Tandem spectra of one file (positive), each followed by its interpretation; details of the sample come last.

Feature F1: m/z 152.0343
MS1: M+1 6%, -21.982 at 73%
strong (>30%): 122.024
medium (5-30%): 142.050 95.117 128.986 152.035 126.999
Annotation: Ion formula probably C7H6NO3+. Eluted at 4.9 min. CE 30.
Fragment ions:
- 122.024 = C6H4NO2+ (CH2O lost)
- 152.035 = precursor
Candidates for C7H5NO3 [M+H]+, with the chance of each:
- 3,5,8-trioxa-10-azatricyclo[5.3.1.02,6]undeca-1,6,9-triene, C1=NC2=C3OCOC3=C(C2)O1: 0.07
- C1=C2OCN=C2C2=C1OCO2: 0.04
- 3,5,10-trioxa-9-azatricyclo[6.2.1.02,6]undeca-1,6,8-triene, C1=C2OCOC2=C2CC1=NO2: 0.04
- none of these: 0.85

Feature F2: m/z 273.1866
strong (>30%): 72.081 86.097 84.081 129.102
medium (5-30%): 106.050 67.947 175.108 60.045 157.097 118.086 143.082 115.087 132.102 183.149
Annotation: Low-mass fragments fit 72.081 C4H10N+. No confident formula. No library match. Eluted at 4.6 min. CE 30.

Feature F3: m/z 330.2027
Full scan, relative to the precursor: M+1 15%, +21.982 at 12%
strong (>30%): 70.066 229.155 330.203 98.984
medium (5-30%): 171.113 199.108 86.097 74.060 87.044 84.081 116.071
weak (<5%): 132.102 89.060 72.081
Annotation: Tentatively Ile-Pro-Thr, CCC(C)C(N)C(=O)N1CCCC1C(=O)NC(C(=O)O)C(C)O or a related isomer (C15H27N3O5, [M+H]+). Eluted at 4.7 min. CE 30.
Fragment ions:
- 70.066 = C4H8N+
- 72.081 = C4H10N+
- 74.060 = C3H8NO+
- 84.081 = C5H10N+
- 86.097 = C5H12N+
- 87.044 = C4H7O2+
- 89.060 = C4H9O2+
- 116.071 = C5H10NO2+
- 132.102 = C6H14NO2+
- 171.113 = C8H15N2O2+
- 199.108 = C9H15N2O3+
- 229.155 = C11H21N2O3+
- 330.203 = precursor

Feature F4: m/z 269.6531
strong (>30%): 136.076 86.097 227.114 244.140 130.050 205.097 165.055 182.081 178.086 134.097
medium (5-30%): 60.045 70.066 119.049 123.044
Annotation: Low-mass fragments fit 60.045 C2H6NO+. No confident formula. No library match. The spectrum may be mixed. Eluted at 4.8 min. CE 30.

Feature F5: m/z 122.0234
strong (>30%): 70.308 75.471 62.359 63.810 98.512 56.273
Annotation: Ion formula probably C6H4NO2+. May be an in-source fragment. Much of the strong signal is not assigned to this ion. The spectrum may be mixed. Eluted at 4.9 min. CE 30.

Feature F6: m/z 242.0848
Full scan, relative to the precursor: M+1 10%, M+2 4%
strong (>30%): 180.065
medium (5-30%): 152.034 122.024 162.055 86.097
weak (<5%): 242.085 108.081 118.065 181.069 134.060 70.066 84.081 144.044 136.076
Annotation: Candidate ion formulas, none certain: C11H16NO3S+ 0.87. Top candidate: [M+H]+ of C11H15NO3S. Under C11H16NO3S+: fragments: 180.065 C9H10NO3+, 162.055 C9H8NO2+, 152.034 C7H6NO3+, 122.024 C6H4NO2+, 86.097 C5H12N+. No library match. Eluted at 4.4 min. CE 30.

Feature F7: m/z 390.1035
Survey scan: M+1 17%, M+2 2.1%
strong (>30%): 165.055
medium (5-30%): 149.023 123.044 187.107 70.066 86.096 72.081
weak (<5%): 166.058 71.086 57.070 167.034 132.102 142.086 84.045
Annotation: Low-mass fragments fit 123.044 C7H7O2+, 86.096 C5H12N+, 72.081 C4H10N+, 70.066 C4H8N+. No confident formula. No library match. Eluted at 4.7 min. CE 30.

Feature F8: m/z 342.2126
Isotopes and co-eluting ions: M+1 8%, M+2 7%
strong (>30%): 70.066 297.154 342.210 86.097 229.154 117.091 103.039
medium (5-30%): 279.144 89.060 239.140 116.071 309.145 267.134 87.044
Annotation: Neutral losses: C2H7N to 297.154. Candidate ion formulas, none certain: C14H32NO8+ 0.70. Under C14H32NO8+: fragments: 297.154 C12H25O8+, 279.144 C12H23O7+, 117.091 C6H13O2+, 103.039 C4H7O3+, 89.060 C4H9O2+, 87.044 C4H7O2+. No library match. Eluted at 4.5 min. CE 30.

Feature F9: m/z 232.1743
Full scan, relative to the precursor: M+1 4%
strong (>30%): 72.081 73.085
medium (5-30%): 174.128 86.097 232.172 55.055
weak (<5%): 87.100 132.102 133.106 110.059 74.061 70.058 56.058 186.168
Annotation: Likely formula C11H22N2O3 ([M+H]+, ion C11H23N2O3+). Likely class: Carboxylic acids and derivatives. The selected precursor is its M+1 isotope peak. Eluted at 4.7 min. CE 30.

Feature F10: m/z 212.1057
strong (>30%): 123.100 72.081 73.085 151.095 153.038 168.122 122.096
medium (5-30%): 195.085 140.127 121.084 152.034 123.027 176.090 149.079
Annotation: Low-mass fragments fit 122.096 C8H12N+, 72.081 C4H10N+. No confident formula. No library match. The spectrum may be mixed. Eluted at 4.9 min. CE 30.

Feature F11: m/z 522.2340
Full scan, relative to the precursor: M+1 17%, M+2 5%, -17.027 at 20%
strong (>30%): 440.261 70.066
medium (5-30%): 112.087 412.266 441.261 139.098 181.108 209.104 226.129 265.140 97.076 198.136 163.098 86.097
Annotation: Low-mass fragments fit 163.098 C8H11N4+, 139.098 C6H11N4+, 112.087 C5H10N3+, 97.076 C5H9N2+, 86.097 C5H12N+, 70.066 C4H8N+. Often a marker: 70.066 (proline immonium); isomers are possible. No confident formula. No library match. Eluted at 4.5 min. CE 30.

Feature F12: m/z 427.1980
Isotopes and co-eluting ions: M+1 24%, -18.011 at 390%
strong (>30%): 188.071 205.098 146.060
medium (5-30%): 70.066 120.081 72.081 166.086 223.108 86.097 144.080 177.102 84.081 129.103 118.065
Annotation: Candidate ion formulas, none certain: C22H27N4O5+ 0.64. Top candidate: [M+H]+ of C22H26N4O5. Under C22H27N4O5+: peaks explained: 223.108 C11H15N2O3+, 205.098 C11H13N2O2+, 188.071 C11H10NO2+, 177.102 C10H13N2O+, 166.086 C9H12NO2+, 146.060 C9H8NO+, 144.080 C10H10N+, 129.103 C6H13N2O+, 120.081 C8H10N+, 118.065 C8H8N+, 86.097 C5H12N+, 84.081 C5H10N+, 72.081 C4H10N+, 70.066 C4H8N+. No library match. Eluted at 4.5 min. CE 30.

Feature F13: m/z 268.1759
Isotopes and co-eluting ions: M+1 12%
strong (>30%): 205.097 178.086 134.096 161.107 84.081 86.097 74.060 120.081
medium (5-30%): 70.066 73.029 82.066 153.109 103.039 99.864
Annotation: Low-mass fragments fit 161.107 C10H13N2+, 86.097 C5H12N+, 74.060 C3H8NO+. Often a marker: 86.097 (leucine or isoleucine immonium); isomers are possible. No confident formula. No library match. Eluted at 4.7 min. CE 30.

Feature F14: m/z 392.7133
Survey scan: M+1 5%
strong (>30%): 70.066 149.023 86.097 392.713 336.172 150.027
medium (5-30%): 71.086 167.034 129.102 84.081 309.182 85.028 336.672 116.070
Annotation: Low-mass fragments fit 129.102 C6H13N2O+, 116.070 C5H10NO2+, 86.097 C5H12N+, 85.028 C4H5O2+, 84.081 C5H10N+, 71.086 C5H11+, 70.066 C4H8N+. Often a marker: 86.097 (leucine or isoleucine immonium), 70.066 (proline immonium); isomers are possible. No confident formula. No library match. Eluted at 4.4 min. CE 30.

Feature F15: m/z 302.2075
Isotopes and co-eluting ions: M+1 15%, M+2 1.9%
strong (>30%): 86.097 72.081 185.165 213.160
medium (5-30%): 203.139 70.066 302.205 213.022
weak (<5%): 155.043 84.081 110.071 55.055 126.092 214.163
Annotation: Tentatively Ile-Val-Ala, CCC(C)C(N)C(=O)NC(C(=O)NC(C)C(=O)O)C(C)C or a related isomer (C14H27N3O4, [M+H]+). Likely class: Polypeptides. Eluted at 4.4 min. CE 30.
Fragment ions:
- 70.066 = C4H8N+
- 72.081 = C4H10N+
- 86.097 = C5H12N+
- 185.165 = C10H21N2O+
- 203.139 = C9H19N2O3+ (C5H9NO lost)
- 213.160 = C11H21N2O2+ (C3H7NO2 lost)
- 302.205 = precursor
Candidates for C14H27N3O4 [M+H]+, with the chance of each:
- Ile-Val-Ala, CCC(C)C(N)C(=O)NC(C(=O)NC(C)C(=O)O)C(C)C: 0.24
- Val-Ile-Ala, CCC(C)C(NC(=O)C(N)C(C)C)C(=O)NC(C)C(=O)O: 0.04
- Leu-Val-Ala, CC(C)CC(N)C(=O)NC(C(=O)NC(C)C(=O)O)C(C)C: 0.03
- none of these: 0.69

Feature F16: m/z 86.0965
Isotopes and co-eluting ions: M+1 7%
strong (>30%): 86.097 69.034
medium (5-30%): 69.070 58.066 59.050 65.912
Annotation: Ion formula C5H12N+; adduct and structure open. May be an in-source fragment. Eluted at 4.4 min. CE 30.

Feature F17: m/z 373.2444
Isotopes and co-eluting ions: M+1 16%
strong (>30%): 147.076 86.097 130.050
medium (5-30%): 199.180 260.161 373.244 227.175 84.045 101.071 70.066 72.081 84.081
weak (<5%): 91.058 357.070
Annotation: Tentatively Ile-Ile-Gln, CCC(C)C(N)C(=O)NC(C(=O)NC(CCC(N)=O)C(=O)O)C(C)CC or a related isomer (C17H32N4O5, [M+H]+). Eluted at 4.4 min. CE 30.
Fragment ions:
- 70.066 = C4H8N+
- 72.081 = C4H10N+
- 84.045 = C4H6NO+
- 84.081 = C5H10N+
- 86.097 = C5H12N+
- 101.071 = C4H9N2O+
- 130.050 = C5H8NO3+
- 147.076 = C5H11N2O3+
- 199.180 = C11H23N2O+
- 227.175 = C12H23N2O2+
- 260.161 = C11H22N3O4+
- 373.244 = precursor
Candidates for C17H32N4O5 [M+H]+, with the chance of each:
- Ile-Ile-Gln, CCC(C)C(N)C(=O)NC(C(=O)NC(CCC(N)=O)C(=O)O)C(C)CC: 0.12
- Ile-Leu-Gln, CCC(C)C(N)C(=O)NC(CC(C)C)C(=O)NC(CCC(N)=O)C(=O)O: 0.04
- Leu-Leu-Gln, CC(C)CC(N)C(=O)NC(CC(C)C)C(=O)NC(CCC(N)=O)C(=O)O: 0.03
- none of these: 0.81

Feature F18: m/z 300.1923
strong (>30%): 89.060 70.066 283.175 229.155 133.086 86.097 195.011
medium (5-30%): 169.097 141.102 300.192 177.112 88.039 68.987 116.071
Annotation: Tentatively Ala-Pro-Ile, CCC(C)C(NC(=O)C1CCCN1C(=O)C(C)N)C(=O)O or a related isomer (C14H25N3O4, [M+H]+). The spectrum may be mixed. Eluted at 4.7 min. CE 30.
Fragment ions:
- 70.066 = C4H8N+
- 86.097 = C5H12N+
- 88.039 = C3H6NO2+
- 116.071 = C5H10NO2+
- 141.102 = C7H13N2O+
- 169.097 = C8H13N2O2+
- 229.155 = C11H21N2O3+ (C3H5NO lost)
- 300.192 = precursor
Candidates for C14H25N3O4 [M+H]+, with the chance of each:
- Ala-Pro-Ile, CCC(C)C(NC(=O)C1CCCN1C(=O)C(C)N)C(=O)O: 0.13
- Ala-Pro-Leu, CC(C)CC(NC(=O)C1CCCN1C(=O)C(C)N)C(=O)O: 0.04
- none of these: 0.83

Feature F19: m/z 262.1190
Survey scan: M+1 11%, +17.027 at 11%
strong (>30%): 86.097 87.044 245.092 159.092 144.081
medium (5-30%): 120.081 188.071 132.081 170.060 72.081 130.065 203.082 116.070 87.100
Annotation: Likely Trp-gly, NC(Cc1c[nH]c2ccccc12)C(=O)NCC(=O)O or a close isomer (C13H15N3O3, [M+H]+). Likely class: Carboxylic acids and derivatives. Eluted at 4.6 min. CE 30.
Fragment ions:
- 72.081 = C4H10N+
- 86.097 = C5H12N+
- 87.044 = C4H7O2+
- 116.070 = C5H10NO2+
- 120.081 = C8H10N+
- 130.065 = C9H8N+
- 132.081 = C9H10N+
- 144.081 = C10H10N+
- 159.092 = C10H11N2+
- 170.060 = C11H8NO+ (C2H8N2O2 lost)
- 188.071 = C11H10NO2+ (C2H6N2O lost)
- 203.082 = C11H11N2O2+ (C2H5NO lost)
- 245.092 = C13H13N2O3+ (NH3 lost)
Candidates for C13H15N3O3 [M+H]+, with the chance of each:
- Trp-gly, NC(Cc1c[nH]c2ccccc12)C(=O)NCC(=O)O: 0.75
- none of these: 0.25

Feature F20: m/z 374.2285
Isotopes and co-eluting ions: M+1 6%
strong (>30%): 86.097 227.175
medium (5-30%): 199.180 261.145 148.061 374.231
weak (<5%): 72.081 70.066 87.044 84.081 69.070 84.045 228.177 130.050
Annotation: Tentatively Ile-Ile-Glu, CCC(C)C(N)C(=O)NC(C(=O)NC(CCC(=O)O)C(=O)O)C(C)CC or a related isomer (C17H31N3O6, [M+H]+). Eluted at 4.9 min. CE 30.
Fragment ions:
- 72.081 = C4H10N+
- 86.097 = C5H12N+
- 148.061 = C5H10NO4+
- 199.180 = C11H23N2O+
- 227.175 = C12H23N2O2+
- 261.145 = C11H21N2O5+
- 374.231 = precursor
Candidates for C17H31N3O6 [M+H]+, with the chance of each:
- Ile-Ile-Glu, CCC(C)C(N)C(=O)NC(C(=O)NC(CCC(=O)O)C(=O)O)C(C)CC: 0.17
- Leu-Leu-Glu, CC(C)CC(N)C(=O)NC(CC(C)C)C(=O)NC(CCC(=O)O)C(=O)O: 0.10
- Ile-Leu-Glu, CCC(C)C(N)C(=O)NC(CC(C)C)C(=O)NC(CCC(=O)O)C(=O)O: 0.07
- Leu-Ile-Glu, CCC(C)C(NC(=O)C(N)CC(C)C)C(=O)NC(CCC(=O)O)C(=O)O: 0.05
- none of these: 0.61

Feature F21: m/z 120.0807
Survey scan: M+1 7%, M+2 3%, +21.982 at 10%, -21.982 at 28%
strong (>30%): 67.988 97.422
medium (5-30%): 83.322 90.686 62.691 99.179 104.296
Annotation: Ion formula C8H10N+; adduct and structure open. May be an in-source fragment. Much of the strong signal is not assigned to this ion. Eluted at 4.4 min. CE 30.

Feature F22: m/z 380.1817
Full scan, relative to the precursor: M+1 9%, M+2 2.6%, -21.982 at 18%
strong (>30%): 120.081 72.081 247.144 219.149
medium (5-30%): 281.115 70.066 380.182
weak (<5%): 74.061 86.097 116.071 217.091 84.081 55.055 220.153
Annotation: Tentatively Val-Phe-Asp, CC(C)C(N)C(=O)NC(Cc1ccccc1)C(=O)NC(CC(=O)O)C(=O)O or a related isomer (C18H25N3O6, [M+H]+). Likely class: Polypeptides. Eluted at 4.9 min. CE 30.
Fragment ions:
- 70.066 = C4H8N+
- 72.081 = C4H10N+
- 74.061 = C3H8NO+
- 86.097 = C5H12N+
- 120.081 = C8H10N+
- 219.149 = C13H19N2O+
- 247.144 = C14H19N2O2+
- 380.182 = precursor
Candidates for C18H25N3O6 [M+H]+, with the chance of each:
- Val-Phe-Asp, CC(C)C(N)C(=O)NC(Cc1ccccc1)C(=O)NC(CC(=O)O)C(=O)O: 0.63
- none of these: 0.37

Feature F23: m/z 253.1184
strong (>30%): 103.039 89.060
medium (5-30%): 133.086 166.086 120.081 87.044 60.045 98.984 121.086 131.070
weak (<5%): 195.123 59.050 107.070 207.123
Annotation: Tentatively Ser-phe, NC(CO)C(=O)NC(Cc1ccccc1)C(=O)O or a related isomer (C12H16N2O4, [M+H]+). Likely class: Carboxylic acids and derivatives. The spectrum may be mixed. Eluted at 4.4 min. CE 30.
Fragment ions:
- 60.045 = C2H6NO+
- 87.044 = C4H7O2+
- 89.060 = C4H9O2+
- 103.039 = C4H7O3+
- 120.081 = C8H10N+
- 131.070 = C6H11O3+
- 166.086 = C9H12NO2+ (C3H5NO2 lost)
Candidates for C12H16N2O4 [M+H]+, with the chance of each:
- Ser-phe, NC(CO)C(=O)NC(Cc1ccccc1)C(=O)O: 0.65
- none of these: 0.35

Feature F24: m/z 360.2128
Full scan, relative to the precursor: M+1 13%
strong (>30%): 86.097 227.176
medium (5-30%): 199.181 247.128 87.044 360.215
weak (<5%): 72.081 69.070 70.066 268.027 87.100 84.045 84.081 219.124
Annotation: Likely formula C16H29N3O6 ([M+H]+, ion C16H30N3O6+). Eluted at 4.8 min. CE 30.
Fragment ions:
- 86.097 = C5H12N+
- 87.044 = C4H7O2+
- 199.181 = C11H23N2O+
- 227.176 = C12H23N2O2+
- 247.128 = C10H19N2O5+
- 360.215 = precursor
Candidates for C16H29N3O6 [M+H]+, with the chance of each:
- Ile-Ile-Asp, CCC(C)C(N)C(=O)NC(C(=O)NC(CC(=O)O)C(=O)O)C(C)CC: 0.11
- Ile-Leu-Asp, CCC(C)C(N)C(=O)NC(CC(C)C)C(=O)NC(CC(=O)O)C(=O)O: 0.09
- Leu-Ile-Asp, CCC(C)C(NC(=O)C(N)CC(C)C)C(=O)NC(CC(=O)O)C(=O)O: 0.08
- Leu-Leu-Asp, CC(C)CC(N)C(=O)NC(CC(C)C)C(=O)NC(CC(=O)O)C(=O)O: 0.06
- none of these: 0.66

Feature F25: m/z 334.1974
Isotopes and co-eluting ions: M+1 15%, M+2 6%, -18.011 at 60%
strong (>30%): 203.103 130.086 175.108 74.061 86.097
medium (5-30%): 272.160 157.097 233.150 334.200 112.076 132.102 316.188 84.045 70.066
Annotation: Tentatively Thr-Thr-Leu, CC(C)CC(NC(=O)C(NC(=O)C(N)C(C)O)C(C)O)C(=O)O or a related isomer (C14H27N3O6, [M+H]+). Likely class: Polypeptides. Eluted at 4.6 min. CE 30.
Fragment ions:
- 70.066 = C4H8N+
- 74.061 = C3H8NO+
- 84.045 = C4H6NO+
- 86.097 = C5H12N+
- 112.076 = C6H10NO+
- 130.086 = C6H12NO2+
- 132.102 = C6H14NO2+
- 157.097 = C7H13N2O2+
- 175.108 = C7H15N2O3+
- 203.103 = C8H15N2O4+
- 233.150 = C10H21N2O4+
- 272.160 = C12H22N3O4+ (C2H6O2 lost)
- 334.200 = precursor
Candidates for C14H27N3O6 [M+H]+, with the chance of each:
- Thr-Thr-Leu, CC(C)CC(NC(=O)C(NC(=O)C(N)C(C)O)C(C)O)C(=O)O: 0.15
- Thr-Thr-Ile, CCC(C)C(NC(=O)C(NC(=O)C(N)C(C)O)C(C)O)C(=O)O: 0.11
- none of these: 0.74

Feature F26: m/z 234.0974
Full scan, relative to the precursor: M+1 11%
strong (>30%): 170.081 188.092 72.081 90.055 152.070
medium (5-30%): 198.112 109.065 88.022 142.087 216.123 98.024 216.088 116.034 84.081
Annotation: [M+H]+ of C9H15NO6; best candidate, uncertain: CC(C)C(NC(=O)C(O)CC(=O)O)C(=O)O. Likely class: Carboxylic acids and derivatives. Eluted at 4.8 min. CE 30.
Fragment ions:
- 72.081 = C4H10N+
- 84.081 = C5H10N+
- 90.055 = C3H8NO2+
- 98.024 = C4H4NO2+
- 109.065 = C7H9O+
- 116.034 = C4H6NO3+
- 142.087 = C7H12NO2+ (C2H4O4 lost)
- 152.070 = C8H10NO2+ (CH6O4 lost)
- 170.081 = C8H12NO3+ (CH2O2 + H2O lost)
- 188.092 = C8H14NO4+ (CH2O2 lost)
- 216.088 = C9H14NO5+ (H2O lost)
Candidates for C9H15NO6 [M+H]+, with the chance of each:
- CC(C)C(NC(=O)C(O)CC(=O)O)C(=O)O: 0.52
- CC(C)C(NC(=O)CC(O)C(=O)O)C(=O)O: 0.15
- none of these: 0.33

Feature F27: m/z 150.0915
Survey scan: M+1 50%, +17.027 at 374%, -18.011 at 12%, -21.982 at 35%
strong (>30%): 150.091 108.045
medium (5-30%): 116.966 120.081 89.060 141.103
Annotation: Neutral losses: CH2O to 120.081, C3H6 to 108.045. Low-mass fragments fit 120.081 C8H10N+, 108.045 C6H6NO+. Often a marker: 120.081 (phenylalanine immonium); isomers are possible. No confident formula. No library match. Eluted at 4.9 min. CE 30.

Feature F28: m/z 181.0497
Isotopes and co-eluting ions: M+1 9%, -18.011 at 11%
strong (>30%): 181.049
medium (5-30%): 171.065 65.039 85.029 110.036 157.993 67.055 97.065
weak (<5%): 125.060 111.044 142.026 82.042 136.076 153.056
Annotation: Ion formula C9H9O4+; adduct and structure open. Eluted at 4.6 min. CE 30.
Fragment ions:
- 65.039 = C5H5+
- 67.055 = C5H7+
- 85.029 = C4H5O2+ (C5H4O2 lost)
- 97.065 = C6H9O+ (C3O3 lost)
- 110.036 = C6H6O2+•
- 111.044 = C6H7O2+ (C3H2O2 lost)
- 125.060 = C7H9O2+ (C2O2 lost)
- 142.026 = C6H6O4+•
- 181.049 = precursor

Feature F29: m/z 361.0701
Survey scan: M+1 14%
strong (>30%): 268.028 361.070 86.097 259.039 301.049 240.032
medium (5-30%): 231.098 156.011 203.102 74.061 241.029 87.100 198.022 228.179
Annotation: Likely formula C13H16N2O8S ([M+H]+, ion C13H17N2O8S+). This scan alone may not settle the call. Eluted at 4.8 min. CE 30.
Fragment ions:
- 74.061 = C3H8NO+
- 86.097 = C5H12N+
- 156.011 = C6H6NO2S+
- 198.022 = C8H8NO3S+
- 231.098 = C9H15N2O5+
- 240.032 = C10H10NO4S+
- 241.029 = C9H9N2O4S+
- 259.039 = C9H11N2O5S+
- 268.028 = C11H10NO5S+ (C2H7NO3 lost)
- 301.049 = C11H13N2O6S+ (C2H4O2 lost)
- 361.070 = precursor

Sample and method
Acquired on: Thermo Scientific Q Exactive Plus
Accession: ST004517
